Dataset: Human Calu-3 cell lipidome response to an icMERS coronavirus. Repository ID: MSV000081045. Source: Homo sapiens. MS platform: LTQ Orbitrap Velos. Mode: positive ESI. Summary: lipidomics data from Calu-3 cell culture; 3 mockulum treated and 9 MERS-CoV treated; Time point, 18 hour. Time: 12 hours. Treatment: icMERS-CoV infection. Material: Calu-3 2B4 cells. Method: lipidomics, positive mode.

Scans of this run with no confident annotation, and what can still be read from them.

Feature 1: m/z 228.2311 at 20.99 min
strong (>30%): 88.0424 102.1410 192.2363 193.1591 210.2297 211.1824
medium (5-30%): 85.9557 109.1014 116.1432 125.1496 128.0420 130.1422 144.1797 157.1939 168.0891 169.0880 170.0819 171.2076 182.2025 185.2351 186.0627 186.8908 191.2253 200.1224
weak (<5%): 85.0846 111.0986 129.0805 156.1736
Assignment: Best ion formula, uncertain: C14H30NO+. Some main peaks are unassigned, so the spectrum may be mixed.

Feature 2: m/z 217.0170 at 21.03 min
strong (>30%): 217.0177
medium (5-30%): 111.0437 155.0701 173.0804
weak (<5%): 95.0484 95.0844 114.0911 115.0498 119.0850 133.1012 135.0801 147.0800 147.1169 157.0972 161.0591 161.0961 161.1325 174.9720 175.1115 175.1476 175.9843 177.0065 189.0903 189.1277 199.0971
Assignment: No confident match or formula.

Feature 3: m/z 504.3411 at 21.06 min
strong (>30%): 104.1066 [C5H14NO+] 445.2675 [C21H43NaO6P+ (loss of C3H9N)]
medium (5-30%): 504.3409 [C24H52NNaO6P+ (precursor)]
Assignment: C24H52NNaO6P+; most likely C24H52NO6P as [M+Na]+. No structure assigned. Likely class: Glycerophospholipids.

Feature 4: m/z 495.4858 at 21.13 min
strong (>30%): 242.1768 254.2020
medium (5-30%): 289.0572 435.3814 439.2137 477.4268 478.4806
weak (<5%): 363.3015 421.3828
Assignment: Best ion formula, uncertain: C31H63N2O2+. This scan alone may not settle the call.

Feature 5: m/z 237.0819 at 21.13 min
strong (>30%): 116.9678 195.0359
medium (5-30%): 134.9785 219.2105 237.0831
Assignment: Likely calcium adduct ion: CaC8H21O3S+.

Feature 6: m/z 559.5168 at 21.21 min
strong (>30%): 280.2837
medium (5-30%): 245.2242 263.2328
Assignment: Best ion formula, uncertain: C36H67N2O2+. This scan alone may not settle the call. Some main peaks are unassigned, so the spectrum may be mixed.

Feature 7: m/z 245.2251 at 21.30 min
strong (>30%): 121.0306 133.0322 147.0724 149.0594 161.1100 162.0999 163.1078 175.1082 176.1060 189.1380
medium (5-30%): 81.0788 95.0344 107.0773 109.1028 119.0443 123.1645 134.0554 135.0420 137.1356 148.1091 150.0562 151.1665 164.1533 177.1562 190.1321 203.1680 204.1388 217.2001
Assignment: Unknown.

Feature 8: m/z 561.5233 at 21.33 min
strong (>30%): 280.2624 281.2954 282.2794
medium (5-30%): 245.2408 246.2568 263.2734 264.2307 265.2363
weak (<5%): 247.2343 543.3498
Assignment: Best ion formula, uncertain: C36H67N2O2+. What was isolated is the M+2 isotope of that ion.

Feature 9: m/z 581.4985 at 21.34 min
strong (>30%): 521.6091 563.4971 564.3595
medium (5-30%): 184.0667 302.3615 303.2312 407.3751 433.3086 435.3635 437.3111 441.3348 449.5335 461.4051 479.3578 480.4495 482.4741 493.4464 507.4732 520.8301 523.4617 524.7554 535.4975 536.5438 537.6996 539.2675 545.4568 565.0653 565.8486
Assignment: Best ion formula, uncertain: C36H66N2NaO2+. This ion alone may not settle the call. Some main peaks are unassigned, so the spectrum may be mixed.

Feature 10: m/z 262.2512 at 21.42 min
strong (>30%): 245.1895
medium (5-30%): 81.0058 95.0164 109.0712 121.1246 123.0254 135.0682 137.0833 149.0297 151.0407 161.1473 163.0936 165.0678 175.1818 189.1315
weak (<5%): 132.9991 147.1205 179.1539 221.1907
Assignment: Best ion formula, uncertain: C18H32N+. This scan alone may not settle the call. Some main peaks are unassigned, so the spectrum may be mixed.

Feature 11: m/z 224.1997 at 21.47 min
strong (>30%): 189.1636 [C14H21+ (loss of H2O + NH3)] 207.1742 [C14H23O+ (loss of NH3)] 224.2007 [C14H26NO+ (precursor)]
medium (5-30%): 109.1009 [C8H13+]
weak (<5%): 95.0851 [C7H11+] 97.1008 107.0852 114.0911 [C6H12NO+] 121.1008 123.1166 [C9H15+] 125.0959 128.1068 [C7H14NO+ (loss of C7H12)] 133.1010 142.1225 [C8H16NO+ (loss of C6H10)] 147.1168 [C11H15+ (loss of C3H11NO)] 149.1322 161.1325 163.1480 165.1636 [C12H21+ (loss of C2H5NO)]
Assignment: A weak lead: FA 14:2 amide, C14H25NO, [M+H]+.

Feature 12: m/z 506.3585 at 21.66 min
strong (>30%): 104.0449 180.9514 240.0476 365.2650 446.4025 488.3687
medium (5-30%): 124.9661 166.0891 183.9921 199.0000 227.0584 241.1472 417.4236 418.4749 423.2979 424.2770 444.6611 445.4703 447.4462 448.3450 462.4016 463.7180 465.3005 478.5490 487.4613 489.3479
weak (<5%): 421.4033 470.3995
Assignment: Composition C26H53NO6P+; not identified further. This scan alone may not settle the call.

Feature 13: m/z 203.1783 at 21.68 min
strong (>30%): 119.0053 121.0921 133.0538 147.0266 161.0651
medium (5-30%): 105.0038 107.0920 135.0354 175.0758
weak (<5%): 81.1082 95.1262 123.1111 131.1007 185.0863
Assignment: Composition C15H23+; not identified further. This scan alone may not settle the call. Some main peaks are unassigned, so the spectrum may be mixed.

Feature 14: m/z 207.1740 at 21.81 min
strong (>30%): 207.1741 [C14H23O+ (precursor)]
medium (5-30%): 189.1636 [C14H21+ (loss of H2O)]
weak (<5%): 91.0539 [C7H7+] 95.0852 [C7H11+] 107.0850 [C8H11+] 109.1008 [C8H13+ (loss of C6H10O)] 111.0801 [C7H11O+ (loss of C7H12)] 119.0852 [C9H11+ (loss of C5H12O)] 121.1008 [C9H13+ (loss of C5H10O)] 123.1168 [C9H15+ (loss of C5H8O)] 125.0710 129.0701 133.1011 [C10H13+ (loss of C4H10O)] 135.1164 [C10H15+ (loss of C4H8O)] 137.0966 [C9H13O+ (loss of C5H10)] 137.1322 [C10H17+ (loss of C4H6O)] 147.1167 [C11H15+ (loss of C3H8O)] 149.0958 [C10H13O+ (loss of C4H10)] 149.1321 [C11H17+ (loss of C3H6O)] 151.0753 151.1481 [C11H19+ (loss of C3H4O)] 161.1325 [C12H17+ (loss of C2H6O)] 164.9299 165.1133 179.1080 189.0916 189.1270
Assignment: C14H23O+; most likely C14H22O as [M+H]+. No structure assigned.

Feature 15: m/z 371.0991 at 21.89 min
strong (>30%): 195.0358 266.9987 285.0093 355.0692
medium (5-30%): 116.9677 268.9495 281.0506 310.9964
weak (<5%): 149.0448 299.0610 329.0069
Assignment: Reads as siloxane background ion.

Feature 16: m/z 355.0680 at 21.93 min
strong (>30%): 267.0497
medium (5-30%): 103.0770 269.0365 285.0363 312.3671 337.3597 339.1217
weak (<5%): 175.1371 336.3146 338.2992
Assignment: Reads as siloxane background ion. This scan alone may not settle the call.

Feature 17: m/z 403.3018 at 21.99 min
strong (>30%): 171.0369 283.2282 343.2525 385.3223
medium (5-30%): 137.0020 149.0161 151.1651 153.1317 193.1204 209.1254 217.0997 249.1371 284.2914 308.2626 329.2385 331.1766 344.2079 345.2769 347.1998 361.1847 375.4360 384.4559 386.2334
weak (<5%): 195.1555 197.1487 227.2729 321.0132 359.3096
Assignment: Best ion formula, uncertain: C22H43O6+. This scan alone may not settle the call. Some main peaks are unassigned, so the spectrum may be mixed.

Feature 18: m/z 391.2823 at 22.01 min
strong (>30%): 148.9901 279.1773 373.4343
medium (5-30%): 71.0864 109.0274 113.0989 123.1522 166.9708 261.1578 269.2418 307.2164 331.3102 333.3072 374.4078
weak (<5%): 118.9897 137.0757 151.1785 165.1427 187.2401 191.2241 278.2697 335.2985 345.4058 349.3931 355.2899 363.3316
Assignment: Best ion formula, uncertain: C24H39O4+. Some main peaks are unassigned, so the spectrum may be mixed.

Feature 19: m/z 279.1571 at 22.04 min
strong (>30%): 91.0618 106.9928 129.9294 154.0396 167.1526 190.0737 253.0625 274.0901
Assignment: Composition C16H23O4+; not identified further. This scan alone may not settle the call.
